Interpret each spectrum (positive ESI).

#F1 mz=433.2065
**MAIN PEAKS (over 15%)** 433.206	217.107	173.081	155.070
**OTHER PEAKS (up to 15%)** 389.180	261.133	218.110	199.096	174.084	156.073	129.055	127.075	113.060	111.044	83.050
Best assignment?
Fragments: 217.107 C10H17O5+, 173.081 C8H13O4+, 111.044 C6H7O2+. [M+H]+ of C20H32O10; best candidate, uncertain: 1,4,7,14,17,20-hexaoxacyclohexacosane-8,13,21,26-tetrone, O=C1CCCCC(=O)OCCOCCOC(=O)CCCCC(=O)OCCOCCO1. Likely class: Carboxylic acids and derivatives. RT 0.6 min.
Ranked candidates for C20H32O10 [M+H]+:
- 0.67 1,4,7,14,17,20-hexaoxacyclohexacosane-8,13,21,26-tetrone, O=C1CCCCC(=O)OCCOCCOC(=O)CCCCC(=O)OCCOCCO1
- 0.33 none of these

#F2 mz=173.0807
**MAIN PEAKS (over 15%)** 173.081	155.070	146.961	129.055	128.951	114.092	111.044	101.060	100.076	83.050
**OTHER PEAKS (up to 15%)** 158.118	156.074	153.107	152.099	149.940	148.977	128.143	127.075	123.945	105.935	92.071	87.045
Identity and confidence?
Assigned ions: 129.055 C6H9O3+, 111.044 C6H7O2+, 101.060 C5H9O2+. Ion formula probably C8H13O4+. RT 0.7 min.

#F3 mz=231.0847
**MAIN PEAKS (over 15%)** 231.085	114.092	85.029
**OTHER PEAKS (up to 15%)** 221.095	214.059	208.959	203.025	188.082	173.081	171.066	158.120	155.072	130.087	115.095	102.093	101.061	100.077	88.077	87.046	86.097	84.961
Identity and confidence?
Ion C9H12N4NaO2+, likely [M+Na]+ of C9H12N4O2; structure open. A better scan would help confirm this. RT 0.7 min.

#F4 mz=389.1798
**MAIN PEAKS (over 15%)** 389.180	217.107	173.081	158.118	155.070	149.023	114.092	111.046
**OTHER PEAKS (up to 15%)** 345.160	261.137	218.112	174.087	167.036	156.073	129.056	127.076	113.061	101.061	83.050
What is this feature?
[M+H]+ of C18H28O9; best candidate, uncertain: 1,4,7,14,17-pentaoxacyclotricosane-8,13,18,23-tetrone, O=C1CCCCC(=O)OCCOC(=O)CCCCC(=O)OCCOCCO1. RT 0.7 min.
Ranked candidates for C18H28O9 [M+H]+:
- 0.65 1,4,7,14,17-pentaoxacyclotricosane-8,13,18,23-tetrone, O=C1CCCCC(=O)OCCOC(=O)CCCCC(=O)OCCOCCO1
- 0.35 none of these

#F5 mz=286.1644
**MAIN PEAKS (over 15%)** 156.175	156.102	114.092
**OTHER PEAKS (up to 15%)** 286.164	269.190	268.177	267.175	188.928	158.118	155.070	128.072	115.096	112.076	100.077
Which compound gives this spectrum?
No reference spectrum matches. Candidate ion formulas, none certain: C14H24NO5+, score 0.70. Small ions: 156.175 C10H22N+. RT 0.7 min.

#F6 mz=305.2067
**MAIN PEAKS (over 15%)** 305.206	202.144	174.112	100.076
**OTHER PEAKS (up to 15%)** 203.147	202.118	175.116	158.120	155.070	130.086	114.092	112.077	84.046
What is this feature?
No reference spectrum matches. Candidate ion formulas, none certain: C14H29N2O5+, score 0.64. If right, neutral C14H28N2O5, [M+H]+. Small ions: 112.077 C6H10NO+. RT 0.7 min.

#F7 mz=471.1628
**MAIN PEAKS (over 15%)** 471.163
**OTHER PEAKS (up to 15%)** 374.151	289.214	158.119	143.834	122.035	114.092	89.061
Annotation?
Ion formula probably C20H32KO10+. Another ion of the same compound would help confirm this. RT 0.7 min.

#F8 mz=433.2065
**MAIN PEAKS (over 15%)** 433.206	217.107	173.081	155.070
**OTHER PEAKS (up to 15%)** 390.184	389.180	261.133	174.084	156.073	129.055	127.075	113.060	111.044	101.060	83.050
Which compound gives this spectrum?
Assigned ions: 389.180 C18H29O9+, 217.107 C10H17O5+, 173.081 C8H13O4+, 111.044 C6H7O2+. [M+H]+ of C20H32O10; best candidate, uncertain: 1,4,7,14,17,20-hexaoxacyclohexacosane-8,13,21,26-tetrone, O=C1CCCCC(=O)OCCOCCOC(=O)CCCCC(=O)OCCOCCO1. Likely class: Carboxylic acids and derivatives. RT 0.7 min.
Ranked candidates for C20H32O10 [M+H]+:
- 0.67 1,4,7,14,17,20-hexaoxacyclohexacosane-8,13,21,26-tetrone, O=C1CCCCC(=O)OCCOCCOC(=O)CCCCC(=O)OCCOCCO1
- 0.33 none of these

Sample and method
Source: Homo sapiens
Instrument: Q Exactive
Study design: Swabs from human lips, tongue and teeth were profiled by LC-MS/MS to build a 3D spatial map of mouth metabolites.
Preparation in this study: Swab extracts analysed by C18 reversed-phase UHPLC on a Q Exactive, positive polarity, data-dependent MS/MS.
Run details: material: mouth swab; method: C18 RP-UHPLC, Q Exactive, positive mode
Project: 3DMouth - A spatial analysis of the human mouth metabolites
